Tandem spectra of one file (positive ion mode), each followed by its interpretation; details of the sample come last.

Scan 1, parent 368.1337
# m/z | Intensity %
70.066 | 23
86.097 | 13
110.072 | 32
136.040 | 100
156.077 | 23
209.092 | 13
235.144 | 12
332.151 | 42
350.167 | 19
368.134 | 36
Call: Best ion formula, uncertain: C17H22NO8+. This ion alone may not settle the call. RT = 6.2 min

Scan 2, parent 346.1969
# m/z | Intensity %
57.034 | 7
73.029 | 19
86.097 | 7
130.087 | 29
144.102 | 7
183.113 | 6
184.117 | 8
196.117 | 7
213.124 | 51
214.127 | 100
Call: Low-mass fragments fit 144.102 C7H14NO2+, 130.087 C6H12NO2+, 86.097 C5H12N+, 73.029 C3H5O2+, 57.034 C3H5O+. RT = 6.2 min

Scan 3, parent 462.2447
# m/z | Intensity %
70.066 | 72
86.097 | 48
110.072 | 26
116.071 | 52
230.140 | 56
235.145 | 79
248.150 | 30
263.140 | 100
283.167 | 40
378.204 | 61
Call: Best ion formula, uncertain: C20H36N3O9+. Estimated probability 0.88. RT = 6.2 min.
Assigned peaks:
m/z 378.204 C19H28N3O5+ loss of CH8O4
m/z 283.167 C14H23N2O4+
m/z 248.150 C11H22NO5+
m/z 235.145 C13H19N2O2+
m/z 230.140 C11H20NO4+
m/z 116.071 C5H10NO2+
m/z 110.072 C5H8N3+
m/z 86.097 C5H12N+
m/z 70.066 C4H8N+

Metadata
Source given for the study: cereal vinegar sediment (food)
MS platform: Q Exactive HF-X
Preparation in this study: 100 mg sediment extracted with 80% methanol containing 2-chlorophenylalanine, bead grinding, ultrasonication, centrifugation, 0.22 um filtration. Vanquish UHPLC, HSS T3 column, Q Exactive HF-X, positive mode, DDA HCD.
Method: positive mode, HSS T3, Q Exactive HF-X
Extract: 80% methanol
Material: cereal vinegar sediment
Data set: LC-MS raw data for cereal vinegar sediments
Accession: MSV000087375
